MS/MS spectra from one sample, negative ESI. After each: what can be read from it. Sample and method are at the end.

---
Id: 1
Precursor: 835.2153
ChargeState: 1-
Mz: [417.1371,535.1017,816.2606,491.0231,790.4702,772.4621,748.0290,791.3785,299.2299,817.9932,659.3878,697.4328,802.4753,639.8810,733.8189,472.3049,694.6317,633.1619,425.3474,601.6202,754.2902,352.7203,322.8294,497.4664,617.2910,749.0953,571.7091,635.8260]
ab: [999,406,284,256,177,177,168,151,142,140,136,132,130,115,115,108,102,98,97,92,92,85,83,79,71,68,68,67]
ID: Composition C34H43O24-; not identified further. Another ion of the same compound would help confirm this. Some main peaks are unassigned, so the spectrum may be mixed. Observed at 35.0 min. CE 35.

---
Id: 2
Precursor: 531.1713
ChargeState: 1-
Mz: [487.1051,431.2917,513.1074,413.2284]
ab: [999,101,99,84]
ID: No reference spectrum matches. Ranked ion formulas (unconfirmed): C29H28FN4OS2- (score 0.14, explains 69%). Observed at 36.9 min. CE 35.

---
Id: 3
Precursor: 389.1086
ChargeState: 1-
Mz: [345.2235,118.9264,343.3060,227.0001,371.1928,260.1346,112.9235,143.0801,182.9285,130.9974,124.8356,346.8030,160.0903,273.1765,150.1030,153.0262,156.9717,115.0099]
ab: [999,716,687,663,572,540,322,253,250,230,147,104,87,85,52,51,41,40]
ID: Tentative composition C16H21O11-. A better scan would help confirm this. Some main peaks are unassigned, so the spectrum may be mixed. Observed at 25.9 min. CE 35.

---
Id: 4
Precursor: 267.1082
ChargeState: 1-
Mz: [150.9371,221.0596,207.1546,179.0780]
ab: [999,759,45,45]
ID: Tentative composition C10H19O8-. A better scan would help confirm this. Some main peaks are unassigned, so the spectrum may be mixed. Observed at 27.1 min. CE 35.

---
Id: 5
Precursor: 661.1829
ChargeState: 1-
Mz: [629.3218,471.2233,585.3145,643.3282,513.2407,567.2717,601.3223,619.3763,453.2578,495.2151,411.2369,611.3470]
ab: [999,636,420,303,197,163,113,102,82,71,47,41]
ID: Tentative composition C24H37O21-. Some main peaks are unassigned, so the spectrum may be mixed. Observed at 25.0 min. CE 35.

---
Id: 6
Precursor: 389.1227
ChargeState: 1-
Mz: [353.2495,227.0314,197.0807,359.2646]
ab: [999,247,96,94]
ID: Tentative composition C14H26ClO10-. Another ion of the same compound would help confirm this. Some main peaks are unassigned, so the spectrum may be mixed. Observed at 28.2 min. CE 35.

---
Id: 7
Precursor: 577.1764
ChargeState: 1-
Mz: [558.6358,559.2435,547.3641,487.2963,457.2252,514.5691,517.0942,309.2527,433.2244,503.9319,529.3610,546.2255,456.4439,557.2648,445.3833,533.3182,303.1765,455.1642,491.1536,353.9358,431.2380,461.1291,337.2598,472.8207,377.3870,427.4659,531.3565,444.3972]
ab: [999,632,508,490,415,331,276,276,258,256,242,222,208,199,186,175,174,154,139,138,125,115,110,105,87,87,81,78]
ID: Tentative composition C24H33O16-. Some main peaks are unassigned, so the spectrum may be mixed. Observed at 36.8 min. CE 35.

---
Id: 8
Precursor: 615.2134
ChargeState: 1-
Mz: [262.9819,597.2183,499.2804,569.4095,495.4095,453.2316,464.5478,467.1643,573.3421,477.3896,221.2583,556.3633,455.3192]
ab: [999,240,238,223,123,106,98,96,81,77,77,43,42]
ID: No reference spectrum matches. Ranked ion formulas (unconfirmed): C29H35N4O9S- (score 0.09, explains 32%). Observed at 33.1 min. CE 35.

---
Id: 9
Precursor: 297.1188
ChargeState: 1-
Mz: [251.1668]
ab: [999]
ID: Composition C11H21O9-; not identified further. A better scan would help confirm this. Some main peaks are unassigned, so the spectrum may be mixed. Observed at 24.8 min. CE 35.

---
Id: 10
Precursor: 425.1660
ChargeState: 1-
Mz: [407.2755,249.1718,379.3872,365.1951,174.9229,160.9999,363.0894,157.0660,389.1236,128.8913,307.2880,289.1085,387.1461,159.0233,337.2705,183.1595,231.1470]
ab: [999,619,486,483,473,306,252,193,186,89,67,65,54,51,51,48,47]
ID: Composition C17H29O12-; not identified further. A better scan would help confirm this. Some main peaks are unassigned, so the spectrum may be mixed. Observed at 35.2 min. CE 35.

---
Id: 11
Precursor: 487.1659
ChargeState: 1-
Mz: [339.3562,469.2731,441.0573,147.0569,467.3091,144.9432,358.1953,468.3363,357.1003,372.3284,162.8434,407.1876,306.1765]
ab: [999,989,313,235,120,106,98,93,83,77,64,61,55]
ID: Tentative composition C18H31O15-. A better scan would help confirm this. Some main peaks are unassigned, so the spectrum may be mixed. Observed at 22.7 min. CE 35.

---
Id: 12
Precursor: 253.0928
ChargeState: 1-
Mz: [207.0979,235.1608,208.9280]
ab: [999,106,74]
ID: Tentative composition C9H17O8-. Some main peaks are unassigned, so the spectrum may be mixed. Observed at 28.9 min. CE 35.

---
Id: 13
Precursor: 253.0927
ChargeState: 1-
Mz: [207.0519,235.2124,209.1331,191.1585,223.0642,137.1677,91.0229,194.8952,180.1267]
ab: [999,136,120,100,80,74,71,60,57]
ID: Tentative composition C9H17O8-. (p = 0.89). Observed at 33.6 min. CE 35.

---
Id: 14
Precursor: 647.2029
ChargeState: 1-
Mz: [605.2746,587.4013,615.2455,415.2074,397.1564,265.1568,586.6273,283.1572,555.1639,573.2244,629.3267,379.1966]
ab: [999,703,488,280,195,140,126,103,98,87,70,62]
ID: Tentative composition C24H39O20-. A better scan would help confirm this. Some main peaks are unassigned, so the spectrum may be mixed. Observed at 24.8 min. CE 35.

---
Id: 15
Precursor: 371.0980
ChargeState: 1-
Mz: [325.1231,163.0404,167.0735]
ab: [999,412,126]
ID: Tentative composition C16H19O10-. A better scan would help confirm this. Some main peaks are unassigned, so the spectrum may be mixed. Observed at 36.4 min. CE 35.

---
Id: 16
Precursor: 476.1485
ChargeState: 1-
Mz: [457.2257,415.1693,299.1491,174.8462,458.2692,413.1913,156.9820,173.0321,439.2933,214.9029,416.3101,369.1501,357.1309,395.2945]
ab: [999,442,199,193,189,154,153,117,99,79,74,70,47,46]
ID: Composition C20H27O13-; not identified further. What was isolated is the M+1 isotope of that ion. Observed at 30.4 min. CE 35.

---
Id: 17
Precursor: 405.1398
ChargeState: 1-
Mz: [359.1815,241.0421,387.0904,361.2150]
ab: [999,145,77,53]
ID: Tentative composition C17H25O11-. A better scan would help confirm this. Some main peaks are unassigned, so the spectrum may be mixed. Observed at 32.6 min. CE 35.

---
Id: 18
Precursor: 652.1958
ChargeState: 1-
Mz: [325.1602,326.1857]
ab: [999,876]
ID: Tentative composition C30H35O16-. What was isolated is the M+1 isotope of that ion. (p = 0.79). Observed at 36.0 min. CE 35.

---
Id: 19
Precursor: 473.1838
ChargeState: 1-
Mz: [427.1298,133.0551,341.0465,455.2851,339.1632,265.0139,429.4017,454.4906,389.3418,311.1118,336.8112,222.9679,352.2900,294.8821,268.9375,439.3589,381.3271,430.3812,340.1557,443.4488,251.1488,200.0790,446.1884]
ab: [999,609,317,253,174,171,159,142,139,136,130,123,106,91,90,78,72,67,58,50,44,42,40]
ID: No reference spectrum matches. Ranked ion formulas (unconfirmed): C24H27F2N4O2S- (score 0.21, explains 51%). Observed at 24.6 min. CE 35.

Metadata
Listed for the study as a whole: Petroselinum crispum, blank sample
Instrument: LTQ-FT (Thermo Fisher Scientific)
Run details: treatment: cultivation shelf grown; tissue: shoot; organism: Petroselinum crispum; cultivar: Paramount
Title: LC-MS analysis of parsley
